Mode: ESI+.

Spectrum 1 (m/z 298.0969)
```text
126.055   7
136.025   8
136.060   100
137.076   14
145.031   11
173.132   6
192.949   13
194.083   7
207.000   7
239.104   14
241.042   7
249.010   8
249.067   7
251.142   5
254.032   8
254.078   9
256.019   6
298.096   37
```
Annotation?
Tentatively 5'-methylthioadenosine, CSCC1OC(n2cnc3c(N)ncnc32)C(O)C1O or a related isomer (C11H15N5O3S, [M+H]+). (p = 0.61). RT 173 s.
Assigned peaks: 126.055 C6H8NO2+; 145.031 C6H9O2S+; 298.096 precursor
Candidates for C11H15N5O3S [M+H]+, with the chance of each: 5'-methylthioadenosine, CSCC1OC(n2cnc3c(N)ncnc32)C(O)C1O, p=0.44; CSC1C(O)C(CO)OC1n1cnc2c(N)ncnc21, p=0.04; something else, p=0.52

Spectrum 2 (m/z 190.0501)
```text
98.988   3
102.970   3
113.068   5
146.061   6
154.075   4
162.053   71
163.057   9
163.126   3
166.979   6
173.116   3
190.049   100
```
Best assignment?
Composition C10H8NO3+; not identified further. A better scan would help confirm this. RT 174 s.

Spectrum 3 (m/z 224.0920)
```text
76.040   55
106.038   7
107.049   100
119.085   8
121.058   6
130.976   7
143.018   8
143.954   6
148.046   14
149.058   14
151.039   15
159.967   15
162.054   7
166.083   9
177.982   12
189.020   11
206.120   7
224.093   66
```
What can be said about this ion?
C11H14NO4+; most likely C11H13NO4 as [M+H]+. No structure assigned. (p = 0.86). RT 174 s.
Assigned peaks: 76.040 C2H6NO2+; 107.049 C7H7O+; 119.085 C9H11+; 151.039 C8H7O3+ (loss of C3H7NO); 162.054 C9H8NO2+ (loss of C2H6O2); 224.093 precursor
Candidates for C11H13NO4 [M+H]+, with the chance of each: 2-[3-(4-hydroxyphenyl)propanoylamino]acetic acid, O=C(O)CNC(=O)CCc1ccc(O)cc1, p=0.37; (2-aminoacetyl) 3-(4-hydroxyphenyl)propanoate, NCC(=O)OC(=O)CCc1ccc(O)cc1, p=0.04; something else, p=0.59

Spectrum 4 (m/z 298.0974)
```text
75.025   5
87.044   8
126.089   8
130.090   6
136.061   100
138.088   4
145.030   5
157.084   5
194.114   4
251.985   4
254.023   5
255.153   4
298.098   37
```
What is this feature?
Tentatively 5'-methylthioadenosine, CSCC1OC(n2cnc3c(N)ncnc32)C(O)C1O (C11H15N5O3S, [M+H]+). Class: 5'-deoxyribonucleosides. (p = 0.56). RT 176 s.
Assigned peaks: 87.044 C4H7O2+; 136.061 C5H6N5+; 138.088 C3H12N3O3+; 298.098 precursor
Candidates for C11H15N5O3S [M+H]+, with the chance of each: 5'-methylthioadenosine, CSCC1OC(n2cnc3c(N)ncnc32)C(O)C1O, p=0.56; CSC1C(O)C(CO)OC1n1cnc2c(N)ncnc21, p=0.10; CSCC1OC(n2cnc3ncnc(N)c32)C(O)C1O, p=0.04; CC(O)C1OC(n2cnc3c(N)ncnc32)C(S)C1O, p=0.03; something else, p=0.27

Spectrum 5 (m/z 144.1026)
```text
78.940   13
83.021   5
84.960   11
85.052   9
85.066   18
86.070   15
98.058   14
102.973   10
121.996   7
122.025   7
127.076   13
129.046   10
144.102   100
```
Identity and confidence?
Ion formula probably C7H14NO2+. RT 176 s.

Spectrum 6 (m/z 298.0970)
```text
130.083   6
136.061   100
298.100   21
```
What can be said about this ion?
Likely 5'-methylthioadenosine, CSCC1OC(n2cnc3c(N)ncnc32)C(O)C1O or a close isomer (C11H15N5O3S, [M+H]+). (p = 0.80). RT 177 s.
Assigned peaks: 136.061 C5H6N5+; 298.100 precursor
Candidates for C11H15N5O3S [M+H]+, with the chance of each: 5'-methylthioadenosine, CSCC1OC(n2cnc3c(N)ncnc32)C(O)C1O, p=0.45; CC1(n2cnc3c(N)ncnc32)OC(CO)C(O)C1S, p=0.04; something else, p=0.51

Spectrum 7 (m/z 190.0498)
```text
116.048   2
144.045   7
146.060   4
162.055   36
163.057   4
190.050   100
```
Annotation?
Tentatively Kynurenic acid, O=C(O)c1cc(=O)c2ccccc2[nH]1 or a related isomer (C10H7NO3, [M+H]+). (p = 0.53). RT 179 s.
Assigned peaks: 144.045 C9H6NO+ (loss of CH2O2); 146.060 C9H8NO+ (loss of CO2); 162.055 C9H8NO2+ (loss of CO); 190.050 precursor
Candidates for C10H7NO3 [M+H]+, with the chance of each: Kynurenic acid, O=C(O)c1cc(=O)c2ccccc2[nH]1, p=0.45; 8-hydroxy-2-quinolinecarboxylic acid, O=C(O)c1ccc2cccc(O)c2n1, p=0.05; something else, p=0.50

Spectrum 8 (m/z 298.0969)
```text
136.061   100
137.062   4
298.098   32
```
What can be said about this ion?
Tentatively 5'-methylthioadenosine, CSCC1OC(n2cnc3c(N)ncnc32)C(O)C1O (C11H15N5O3S, [M+H]+). Class: 5'-deoxyribonucleosides. (p = 0.55). RT 179 s.
Assigned peaks: 136.061 C5H6N5+; 298.098 precursor
Candidates for C11H15N5O3S [M+H]+, with the chance of each: 5'-methylthioadenosine, CSCC1OC(n2cnc3c(N)ncnc32)C(O)C1O, p=0.55; something else, p=0.45

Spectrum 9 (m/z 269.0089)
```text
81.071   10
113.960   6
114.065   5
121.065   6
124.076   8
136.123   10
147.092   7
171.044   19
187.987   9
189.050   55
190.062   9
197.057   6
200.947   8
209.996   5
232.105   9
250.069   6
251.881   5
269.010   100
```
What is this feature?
Ion formula probably C9H10NaO6S+. A better scan would help confirm this. RT 179 s.

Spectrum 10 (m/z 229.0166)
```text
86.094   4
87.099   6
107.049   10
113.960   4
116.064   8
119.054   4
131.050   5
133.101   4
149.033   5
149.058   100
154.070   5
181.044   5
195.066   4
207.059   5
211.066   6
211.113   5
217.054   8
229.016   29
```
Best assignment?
Composition C9H9O5S+; not identified further. Another ion of the same compound would help confirm this. Some main peaks are unassigned, so the spectrum may be mixed. RT 180 s.

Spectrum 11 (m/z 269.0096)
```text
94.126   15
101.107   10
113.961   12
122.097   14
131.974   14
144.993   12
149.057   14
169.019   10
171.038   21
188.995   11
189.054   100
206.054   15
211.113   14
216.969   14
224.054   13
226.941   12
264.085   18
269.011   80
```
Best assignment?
Ion formula probably C9H10NaO6S+. A better scan would help confirm this. Some main peaks are unassigned, so the spectrum may be mixed. RT 180 s.

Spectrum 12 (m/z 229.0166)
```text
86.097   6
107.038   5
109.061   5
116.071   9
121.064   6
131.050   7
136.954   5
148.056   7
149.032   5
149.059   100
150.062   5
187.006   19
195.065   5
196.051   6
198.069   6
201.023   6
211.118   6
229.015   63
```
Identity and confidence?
Ranked ion formulas (unconfirmed): C9H9O5S+ (score 0.83, explains 46%). If right, neutral C9H8O5S, [M+H]+. Assuming C9H9O5S+: peaks explained: 201.023 C8H9O4S+, 187.006 C7H7O4S+, 149.059 C9H9O2+, 136.954 C2HO5S+, 131.050 C9H7O+, 121.064 C8H9O+. Losses from the precursor: C2H2O to 187.006, SO3 to 149.059. RT 181 s.

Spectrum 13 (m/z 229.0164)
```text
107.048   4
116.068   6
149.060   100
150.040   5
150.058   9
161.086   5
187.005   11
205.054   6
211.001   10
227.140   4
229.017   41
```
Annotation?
Tentatively 3-(3-Hydroxyphenyl)propionic acid sulfate, O=C(O)CCc1cccc(OS(=O)(=O)O)c1 or a related isomer (C9H10O6S, [M+H-H2O]+). Another ion of the same compound would help confirm this. (p = 0.53). RT 182 s.
Assigned peaks: 107.048 C7H7O+; 149.060 C9H9O2+ (loss of SO3); 187.005 C7H7O4S+ (loss of C2H2O); 229.017 precursor

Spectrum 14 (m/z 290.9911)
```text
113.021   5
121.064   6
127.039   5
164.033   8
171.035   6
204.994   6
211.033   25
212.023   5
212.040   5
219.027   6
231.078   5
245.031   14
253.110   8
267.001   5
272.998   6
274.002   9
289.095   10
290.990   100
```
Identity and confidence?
Losses from the precursor: SO3 to 211.033. RT 182 s.

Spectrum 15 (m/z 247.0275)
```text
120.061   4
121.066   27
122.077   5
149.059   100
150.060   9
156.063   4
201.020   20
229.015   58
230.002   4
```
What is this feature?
Ion formula probably C9H11O6S+. Another ion of the same compound would help confirm this. (p = 0.62). RT 184 s.
Assigned peaks: 149.059 C9H9O2+ (loss of H2O4S); 229.015 C9H9O5S+ (loss of H2O)

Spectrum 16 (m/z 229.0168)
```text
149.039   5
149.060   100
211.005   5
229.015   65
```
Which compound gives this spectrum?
Tentatively 3-(3-Hydroxyphenyl)propionic acid sulfate, O=C(O)CCc1cccc(OS(=O)(=O)O)c1 or a related isomer (C9H10O6S, [M+H-H2O]+). Another ion of the same compound would help confirm this. (p = 0.53). RT 185 s.
Assigned peaks: 149.060 C9H9O2+ (loss of SO3); 229.015 precursor

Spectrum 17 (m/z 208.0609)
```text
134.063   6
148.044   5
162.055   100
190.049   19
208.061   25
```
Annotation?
C10H10NO4+; most likely C10H9NO4 as [M+H]+. No structure assigned. A better scan would help confirm this. (p = 0.88). RT 185 s.
Assigned peaks: 162.055 C9H8NO2+ (loss of CH2O2); 190.049 C10H8NO3+ (loss of H2O); 208.061 precursor

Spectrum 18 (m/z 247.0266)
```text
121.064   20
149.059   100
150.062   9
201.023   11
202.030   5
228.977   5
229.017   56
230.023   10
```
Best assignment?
Likely 3-(3-Hydroxyphenyl)propionic acid sulfate, O=C(O)CCc1cccc(OS(=O)(=O)O)c1 (C9H10O6S, [M+H]+). (p = 0.75). RT 185 s.
Assigned peaks: 121.064 C8H9O+; 149.059 C9H9O2+ (loss of H2O4S); 201.023 C8H9O4S+ (loss of CH2O2); 229.017 C9H9O5S+ (loss of H2O)
Candidates for C9H10O6S [M+H]+, with the chance of each: 3-(3-Hydroxyphenyl)propionic acid sulfate, O=C(O)CCc1cccc(OS(=O)(=O)O)c1, p=0.75; something else, p=0.25

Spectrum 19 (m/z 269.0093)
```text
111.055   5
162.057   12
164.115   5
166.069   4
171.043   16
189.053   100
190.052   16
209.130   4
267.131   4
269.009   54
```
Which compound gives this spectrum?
Likely 3-(3-Hydroxyphenyl)propionic acid sulfate, O=C(O)CCc1cccc(OS(=O)(=O)O)c1 (C9H10O6S, [M+Na]+). Another ion of the same compound would help confirm this. (p = 0.70). RT 186 s.
Assigned peaks: 171.043 C9H8NaO2+ (loss of H2O4S); 189.053 C9H10NaO3+ (loss of SO3); 269.009 precursor

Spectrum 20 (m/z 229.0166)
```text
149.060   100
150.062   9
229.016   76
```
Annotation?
Tentatively 3-(3-Hydroxyphenyl)propionic acid sulfate, O=C(O)CCc1cccc(OS(=O)(=O)O)c1 or a related isomer (C9H10O6S, [M+H-H2O]+). Another ion of the same compound would help confirm this. (p = 0.52). RT 187 s.
Assigned peaks: 149.060 C9H9O2+ (loss of SO3); 229.016 precursor

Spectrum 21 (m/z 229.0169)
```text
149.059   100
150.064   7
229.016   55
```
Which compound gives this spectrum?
Tentatively 3-(3-Hydroxyphenyl)propionic acid sulfate, O=C(O)CCc1cccc(OS(=O)(=O)O)c1 or a related isomer (C9H10O6S, [M+H-H2O]+). Another ion of the same compound would help confirm this. (p = 0.53). RT 188 s.
Assigned peaks: 149.059 C9H9O2+ (loss of SO3); 229.016 precursor

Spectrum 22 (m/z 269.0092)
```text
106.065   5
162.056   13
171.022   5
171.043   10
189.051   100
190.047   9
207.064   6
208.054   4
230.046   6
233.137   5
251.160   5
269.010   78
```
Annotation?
Likely 3-(3-Hydroxyphenyl)propionic acid sulfate, O=C(O)CCc1cccc(OS(=O)(=O)O)c1 (C9H10O6S, [M+Na]+). Another ion of the same compound would help confirm this. (p = 0.70). RT 188 s.
Assigned peaks: 171.043 C9H8NaO2+ (loss of H2O4S); 189.051 C9H10NaO3+ (loss of SO3); 269.010 precursor

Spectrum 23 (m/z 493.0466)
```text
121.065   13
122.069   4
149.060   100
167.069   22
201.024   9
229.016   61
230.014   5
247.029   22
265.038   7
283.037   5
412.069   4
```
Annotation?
Ion formula probably C18H21O12S2+. (p = 0.81). RT 188 s.
Assigned peaks: 121.065 C8H9O+; 149.060 C9H9O2+

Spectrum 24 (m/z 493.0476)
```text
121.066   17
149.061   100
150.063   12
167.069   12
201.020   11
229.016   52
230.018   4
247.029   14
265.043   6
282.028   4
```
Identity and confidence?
Ion formula probably C18H21O12S2+. (p = 0.81). RT 189 s.
Assigned peaks: 121.066 C8H9O+; 149.061 C9H9O2+

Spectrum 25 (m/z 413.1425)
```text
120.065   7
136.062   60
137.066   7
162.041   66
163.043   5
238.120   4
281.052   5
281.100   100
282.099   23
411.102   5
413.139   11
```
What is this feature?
Likely N6-Threonylcarbamoyladenosine, CC(O)C(NC(=O)Nc1ncnc2c1ncn2C1OC(CO)C(O)C1O)C(=O)O or a close isomer (C15H20N6O8, [M+H]+). Class: Purine nucleosides. (p = 0.89). RT 192 s.
Assigned peaks: 120.065 C4H10NO3+; 238.120 C11H16N3O3+; 281.052 C10H9N4O6+; 281.100 C10H13N6O4+; 413.139 precursor
Candidates for C15H20N6O8 [M+H]+, with the chance of each: N6-Threonylcarbamoyladenosine, CC(O)C(NC(=O)Nc1ncnc2c1ncn2C1OC(CO)C(O)C1O)C(=O)O, p=0.36; something else, p=0.64

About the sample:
Organism or sample type: Mus musculus
Instrument: Bruker impact HD (Q-TOF)
Run details: material: urine; time: embryonic day 17.5
Study: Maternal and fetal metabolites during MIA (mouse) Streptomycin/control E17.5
